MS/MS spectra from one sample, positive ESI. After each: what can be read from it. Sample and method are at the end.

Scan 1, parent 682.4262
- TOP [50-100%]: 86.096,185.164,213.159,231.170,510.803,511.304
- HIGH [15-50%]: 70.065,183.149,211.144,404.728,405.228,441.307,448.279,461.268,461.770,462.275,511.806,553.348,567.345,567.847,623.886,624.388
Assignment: By mass alone: 86.096 C5H12N+, 70.065 C4H8N+. Often a marker: 86.096 (leucine or isoleucine immonium), 70.065 (proline immonium); isomers are possible. No confident formula. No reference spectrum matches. RT = 4.8 min

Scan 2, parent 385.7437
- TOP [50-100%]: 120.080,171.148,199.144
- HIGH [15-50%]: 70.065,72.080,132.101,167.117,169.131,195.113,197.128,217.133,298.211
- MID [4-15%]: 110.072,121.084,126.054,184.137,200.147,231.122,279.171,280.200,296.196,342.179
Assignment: By mass alone: 171.148 C9H19N2O+, 132.101 C6H14NO2+, 120.080 C8H10N+. Often a marker: 120.080 (phenylalanine immonium); isomers are possible. No confident formula. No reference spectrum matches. RT = 4.8 min

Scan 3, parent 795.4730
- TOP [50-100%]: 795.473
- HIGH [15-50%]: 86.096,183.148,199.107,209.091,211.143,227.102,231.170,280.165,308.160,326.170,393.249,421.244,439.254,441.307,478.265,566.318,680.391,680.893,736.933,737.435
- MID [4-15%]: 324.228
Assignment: By mass alone: 86.096 C5H12N+. Often a marker: 86.096 (leucine or isoleucine immonium); isomers are possible. No confident formula. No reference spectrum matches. RT = 4.8 min

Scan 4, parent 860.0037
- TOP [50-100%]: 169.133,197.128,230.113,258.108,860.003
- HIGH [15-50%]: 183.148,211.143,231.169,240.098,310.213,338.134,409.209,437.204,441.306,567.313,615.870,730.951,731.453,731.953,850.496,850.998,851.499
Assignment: By mass alone: 169.133 C9H17N2O+. No confident formula. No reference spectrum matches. RT = 4.8 min

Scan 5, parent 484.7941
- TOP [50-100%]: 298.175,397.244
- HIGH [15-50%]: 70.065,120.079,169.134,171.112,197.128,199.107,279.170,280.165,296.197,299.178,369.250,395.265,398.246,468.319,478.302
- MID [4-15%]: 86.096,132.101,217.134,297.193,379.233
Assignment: By mass alone: 132.101 C6H14NO2+, 86.096 C5H12N+, 70.065 C4H8N+. Often a marker: 70.065 (proline immonium); isomers are possible. No confident formula. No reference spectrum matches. RT = 4.9 min

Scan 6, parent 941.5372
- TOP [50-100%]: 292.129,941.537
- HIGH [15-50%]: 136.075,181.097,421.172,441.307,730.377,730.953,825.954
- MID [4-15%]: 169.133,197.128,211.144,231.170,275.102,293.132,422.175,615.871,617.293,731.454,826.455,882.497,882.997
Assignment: By mass alone: 136.075 C8H10NO+. Often a marker: 136.075 (tyrosine immonium); isomers are possible. No confident formula. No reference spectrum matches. RT = 4.9 min

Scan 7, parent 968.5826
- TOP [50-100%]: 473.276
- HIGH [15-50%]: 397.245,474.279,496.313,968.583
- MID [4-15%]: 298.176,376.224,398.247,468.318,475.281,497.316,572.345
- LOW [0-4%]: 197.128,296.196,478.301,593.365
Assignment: [M+H]+ of C49H77N9O11; a weak lead is CC(C)CC(NC(=O)C(Cc1ccccc1)NC(=O)C1CCCN1C(=O)C1CCCN1C(=O)C(NC(=O)C(NC(=O)C(NC(=O)C1CCCN1C(=O)C(N)C(C)O)C(C)C)C(C)C)C(C)C)C(=O)O or something close to it. Likely class: Polypeptides. RT = 4.9 min.
Possible structures for C49H77N9O11 [M+H]+ (probability): CC(C)CC(NC(=O)C(Cc1ccccc1)NC(=O)C1CCCN1C(=O)C1CCCN1C(=O)C(NC(=O)C(NC(=O)C(NC(=O)C1CCCN1C(=O)C(N)C(C)O)C(C)C)C(C)C)C(C)C)C(=O)O: 0.38 | other: 0.62

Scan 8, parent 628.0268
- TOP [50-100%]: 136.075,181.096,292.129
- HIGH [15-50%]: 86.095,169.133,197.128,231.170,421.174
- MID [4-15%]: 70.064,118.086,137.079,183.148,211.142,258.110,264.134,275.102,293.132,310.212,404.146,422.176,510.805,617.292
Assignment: By mass alone: 169.133 C9H17N2O+, 136.075 C8H10NO+, 86.095 C5H12N+. Often a marker: 136.075 (tyrosine immonium), 86.095 (leucine or isoleucine immonium); isomers are possible. No confident formula. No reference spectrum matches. RT = 4.9 min

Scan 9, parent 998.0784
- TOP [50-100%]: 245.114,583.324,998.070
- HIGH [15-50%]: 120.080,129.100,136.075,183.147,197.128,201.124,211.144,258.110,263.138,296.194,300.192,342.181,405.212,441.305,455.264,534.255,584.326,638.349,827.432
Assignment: By mass alone: 136.075 C8H10NO+, 120.080 C8H10N+. Often a marker: 136.075 (tyrosine immonium), 120.080 (phenylalanine immonium); isomers are possible. No confident formula. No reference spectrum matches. RT = 5.0 min

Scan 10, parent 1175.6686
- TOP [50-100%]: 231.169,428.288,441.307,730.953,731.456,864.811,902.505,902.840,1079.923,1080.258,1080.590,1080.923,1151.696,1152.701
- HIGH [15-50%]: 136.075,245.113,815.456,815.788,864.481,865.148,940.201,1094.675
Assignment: By mass alone: 136.075 C8H10NO+. Often a marker: 136.075 (tyrosine immonium); isomers are possible. No confident formula. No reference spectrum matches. RT = 5.0 min

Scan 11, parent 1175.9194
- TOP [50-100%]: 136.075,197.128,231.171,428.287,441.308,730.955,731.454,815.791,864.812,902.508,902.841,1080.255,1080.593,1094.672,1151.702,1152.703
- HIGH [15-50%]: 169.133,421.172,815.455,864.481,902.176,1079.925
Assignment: By mass alone: 169.133 C9H17N2O+. No confident formula. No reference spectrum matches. RT = 5.1 min

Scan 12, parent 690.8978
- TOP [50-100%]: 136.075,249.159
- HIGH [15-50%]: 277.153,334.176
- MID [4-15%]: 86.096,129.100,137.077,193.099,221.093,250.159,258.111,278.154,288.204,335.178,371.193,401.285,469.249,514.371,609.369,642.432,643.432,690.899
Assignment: By mass alone: 136.075 C8H10NO+, 86.096 C5H12N+. Often a marker: 136.075 (tyrosine immonium); isomers are possible. No confident formula. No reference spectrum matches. RT = 5.1 min

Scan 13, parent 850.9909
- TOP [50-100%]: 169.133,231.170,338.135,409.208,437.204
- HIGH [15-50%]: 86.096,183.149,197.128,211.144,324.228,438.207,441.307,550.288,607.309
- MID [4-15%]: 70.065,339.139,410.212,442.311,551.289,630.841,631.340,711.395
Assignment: By mass alone: 169.133 C9H17N2O+, 86.096 C5H12N+, 70.065 C4H8N+. Often a marker: 86.096 (leucine or isoleucine immonium); isomers are possible. No confident formula. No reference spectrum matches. RT = 5.1 min

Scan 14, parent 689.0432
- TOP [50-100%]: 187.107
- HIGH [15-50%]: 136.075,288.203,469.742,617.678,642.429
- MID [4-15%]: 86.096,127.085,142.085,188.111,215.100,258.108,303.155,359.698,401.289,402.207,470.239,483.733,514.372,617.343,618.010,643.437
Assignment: By mass alone: 142.085 C7H12NO2+, 136.075 C8H10NO+, 86.096 C5H12N+. Often a marker: 136.075 (tyrosine immonium); isomers are possible. No confident formula. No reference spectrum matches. RT = 5.3 min

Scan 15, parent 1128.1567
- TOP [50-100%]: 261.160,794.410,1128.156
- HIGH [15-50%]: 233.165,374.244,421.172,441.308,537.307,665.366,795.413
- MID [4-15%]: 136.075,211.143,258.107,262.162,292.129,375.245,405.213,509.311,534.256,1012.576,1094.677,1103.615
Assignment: By mass alone: 136.075 C8H10NO+. No confident formula. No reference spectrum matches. RT = 5.3 min

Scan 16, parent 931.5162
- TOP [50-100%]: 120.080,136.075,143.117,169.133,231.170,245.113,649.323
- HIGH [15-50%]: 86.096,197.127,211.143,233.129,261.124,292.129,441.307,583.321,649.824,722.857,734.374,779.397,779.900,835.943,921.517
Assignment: By mass alone: 169.133 C9H17N2O+, 143.117 C7H15N2O+, 120.080 C8H10N+. Often a marker: 120.080 (phenylalanine immonium); isomers are possible. No confident formula. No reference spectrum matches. RT = 5.3 min

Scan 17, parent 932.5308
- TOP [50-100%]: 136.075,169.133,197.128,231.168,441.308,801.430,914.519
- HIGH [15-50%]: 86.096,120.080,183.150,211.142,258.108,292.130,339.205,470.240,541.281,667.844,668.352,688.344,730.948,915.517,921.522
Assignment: Mass differences fit H2O to 914.519. By mass alone: 136.075 C8H10NO+, 120.080 C8H10N+, 86.096 C5H12N+. Often a marker: 136.075 (tyrosine immonium), 120.080 (phenylalanine immonium), 86.096 (leucine or isoleucine immonium); isomers are possible. No confident formula. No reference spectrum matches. RT = 5.5 min

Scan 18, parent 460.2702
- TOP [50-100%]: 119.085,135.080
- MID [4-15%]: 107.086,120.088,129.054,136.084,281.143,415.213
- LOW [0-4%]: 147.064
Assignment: By mass alone: 135.080 C9H11O+, 129.054 C6H9O3+, 119.085 C9H11+. No confident formula. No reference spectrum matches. RT = 6.3 min

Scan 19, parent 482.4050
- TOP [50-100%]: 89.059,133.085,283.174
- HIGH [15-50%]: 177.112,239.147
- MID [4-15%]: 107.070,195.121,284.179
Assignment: Fragments: 283.174 C12H27O7+, 239.147 C10H23O6+, 195.121 C8H19O5+, 107.070 C4H11O3+. Likely formula C25H52O7 ([M+NH4]+, ion C25H56NO7+). Likely class: Organooxygen compounds. RT = 8.2 min.
Possible structures for C25H52O7 [M+NH4]+ (probability): CCCCCCCCCCCCCOCCOCCOCCOCCOCCOCCO: 0.27 | CCCCCCCCCCCC(C)OCCOCCOCCOCCOCCOCCO (in silico): 0.08 | other: 0.65

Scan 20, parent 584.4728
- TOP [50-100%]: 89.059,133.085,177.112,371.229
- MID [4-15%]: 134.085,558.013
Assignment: [M+NH4]+ of C30H62O9; a weak lead is CCCCCCCCCCCCCCOCCOCCOCCOCCOCCOCCOCCOCCO or something close to it. Likely class: Organooxygen compounds. This scan alone may not settle the call. RT = 8.5 min.
Possible structures for C30H62O9 [M+NH4]+ (probability): CCCCCCCCCCCCCCOCCOCCOCCOCCOCCOCCOCCOCCO: 0.51 | other: 0.49

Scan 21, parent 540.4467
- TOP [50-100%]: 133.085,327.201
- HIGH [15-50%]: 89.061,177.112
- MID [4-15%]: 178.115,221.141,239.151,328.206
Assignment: Best ion formula, uncertain: C28H62NO8+. This scan alone may not settle the call. RT = 8.5 min

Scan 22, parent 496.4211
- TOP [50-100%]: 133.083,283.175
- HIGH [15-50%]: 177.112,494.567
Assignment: Best ion formula, uncertain: C26H58NO7+. This scan alone may not settle the call. RT = 8.5 min

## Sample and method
Source given for the study: food metagenome
Acquired on: maXis
Study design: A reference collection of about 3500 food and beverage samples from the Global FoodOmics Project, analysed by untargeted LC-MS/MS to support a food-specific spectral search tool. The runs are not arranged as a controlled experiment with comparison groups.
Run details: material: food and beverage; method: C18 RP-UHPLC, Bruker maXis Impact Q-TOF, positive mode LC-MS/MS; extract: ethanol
Project: Global Foodomics dataset 3500
Keywords: food
